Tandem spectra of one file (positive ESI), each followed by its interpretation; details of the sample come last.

spec = Spectrum(Id="F1", PrecursorMz=773.2133, mz_values=[303.0499, 465.1030, 304.0533, 466.1070], intensity_values=[100, 47, 16, 12], annotation=["C15H11O7+", "C21H21O12+", "", ""])
Assignment: [M+H]+ of C33H40O21; a weak lead is CC1OC(OCC2OC(Oc3cc(O)c4c(=O)c(OC5OC(CO)C(O)C(O)C5O)c(-c5ccc(O)c(O)c5)oc4c3)C(O)C(O)C2O)C(O)C(O)C1O or something close to it. Likely class: Flavonoids. It comes off at 210 s.

spec = Spectrum(Id="F2", PrecursorMz=803.2039, mz_values=[137.0234, 163.0392, 465.0821, 287.0540, 138.0267, 311.0560, 286.0499, 466.0841, 288.0591, 285.0379, 164.0446, 303.0503], intensity_values=[100, 59, 23, 16, 8, 7, 7, 7, 7, 6, 6, 5], annotation=["C7H5O3+", "C9H7O3+", "C24H17O10+", "C15H11O6+", "", "C17H11O6+", "", "", "", "C15H9O6+", "", "C15H11O7+"])
Assignment: Tentative composition C37H39O20+. It comes off at 169 s.

spec = Spectrum(Id="F3", PrecursorMz=343.1042, mz_values=[163.0388, 181.0500, 145.0265, 135.0421, 164.0427, 85.0293, 117.0334, 147.0417, 127.0382], intensity_values=[100, 15, 11, 9, 7, 5, 5, 5, 4], annotation=["C9H7O3+", "C9H9O4+", "", "", "", "C4H5O2+", "C8H5O+", "", "C6H7O3+"])
Assignment: [M+H]+ of C15H18O9; a weak lead is Caffeic acid hexoside, O=C(C=Cc1ccc(O)c(O)c1)OC1OC(CO)C(O)C(O)C1O or something close to it. Likely class: Cinnamic acids and derivatives. It comes off at 112 s.
Candidates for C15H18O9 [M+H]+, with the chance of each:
  0.60 Caffeic acid hexoside, O=C(C=Cc1ccc(O)c(O)c1)OC1OC(CO)C(O)C(O)C1O
  0.04 Caffeic acid 3-glucoside, O=C(O)C=Cc1ccc(O)c(OC2OC(CO)C(O)C(O)C2O)c1
  0.36 not listed

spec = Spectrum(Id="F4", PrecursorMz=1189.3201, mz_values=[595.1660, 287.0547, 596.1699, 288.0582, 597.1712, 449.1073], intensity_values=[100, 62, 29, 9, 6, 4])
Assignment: Tentative composition C54H61O30+. Some main peaks are unassigned, so the spectrum may be mixed. It comes off at 190 s.

spec = Spectrum(Id="F5", PrecursorMz=655.1867, mz_values=[301.0343, 301.0699, 255.0290, 283.0236, 347.0753, 302.0379, 217.0138, 273.0388, 256.0310, 163.0393, 232.0363, 259.0208, 463.1202, 348.0802, 302.0736, 137.0219, 231.0302, 233.0445, 329.0658, 215.0327, 284.0276, 287.0556], intensity_values=[100, 73, 73, 42, 37, 24, 16, 15, 13, 10, 9, 9, 9, 9, 8, 8, 8, 7, 7, 7, 6, 6], annotation=["C15H9O7+", "C16H13O6+", "", "", "C17H15O8+", "", "", "C14H9O6+", "", "C9H7O3+", "", "", "", "", "", "", "", "C12H9O5+", "C17H13O7+", "C12H7O4+", "", "C15H11O6+"])
Assignment: Tentative composition C29H35O17+. It comes off at 198 s.

spec = Spectrum(Id="F6", PrecursorMz=344.1342, mz_values=[147.0439, 165.0529, 163.0399, 119.0499, 145.0285, 85.0304, 105.0345, 148.0406], intensity_values=[100, 14, 11, 9, 5, 5, 4, 4], annotation=["C9H7O2+", "", "", "C8H7O+", "C9H5O2+", "", "", ""])
Assignment: [M+NH4]+ of C15H18O8; a weak lead is Coumaroyl Hexoside, O=C(C=Cc1ccc(O)cc1)OC1OC(CO)C(O)C(O)C1O or something close to it. This ion alone may not settle the call. It comes off at 116 s.

spec = Spectrum(Id="F7", PrecursorMz=595.1670, mz_values=[287.0547, 288.0591, 275.0515, 286.0672], intensity_values=[100, 21, 17, 5], annotation=["C15H11O6+", "", "", ""])
Assignment: [M]+ of C27H31O15; a weak lead is Cyanidin-3-O-rutinoside, CC1OC(OCC2OC(Oc3cc4c(O)cc(O)cc4[o+]c3-c3ccc(O)c(O)c3)C(O)C(O)C2O)C(O)C(O)C1O or something close to it. Likely class: Flavonoids. It comes off at 159 s.
Candidates, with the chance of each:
  0.58 Cyanidin-3-O-rutinoside, CC1OC(OCC2OC(Oc3cc4c(O)cc(O)cc4[o+]c3-c3ccc(O)c(O)c3)C(O)C(O)C2O)C(O)C(O)C1O as [M]+
  0.05 Veronicastroside, CC1OC(OC2C(Oc3cc(O)c4c(=O)cc(-c5ccc(O)c(O)c5)oc4c3)OC(CO)C(O)C2O)C(O)C(O)C1O as [M+H]+
  0.03 CC1OC(OC2C(CO)OC(Oc3cc(O)c4c(=O)cc(-c5ccc(O)c(O)c5)oc4c3)C(O)C2O)C(O)C(O)C1O as [M+H]+
  0.34 not listed

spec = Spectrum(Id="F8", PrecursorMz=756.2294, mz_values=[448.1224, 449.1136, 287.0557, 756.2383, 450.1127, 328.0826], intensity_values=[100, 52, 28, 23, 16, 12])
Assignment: Formula candidates: C40H38NO14+ (score 0.50, explains 96%). If C40H38NO14+: fragment formulas: 448.1224 C21H22NO10+, 328.0826 C17H14NO6+, 287.0557 C15H11O6+. It comes off at 177 s.

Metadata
Source given for the study: food metagenome
Mass spectrometer: maXis
Method: dilution 1x
Material: orchard view cherry
Data set: GFOP - subsets - Qemistree
Accession: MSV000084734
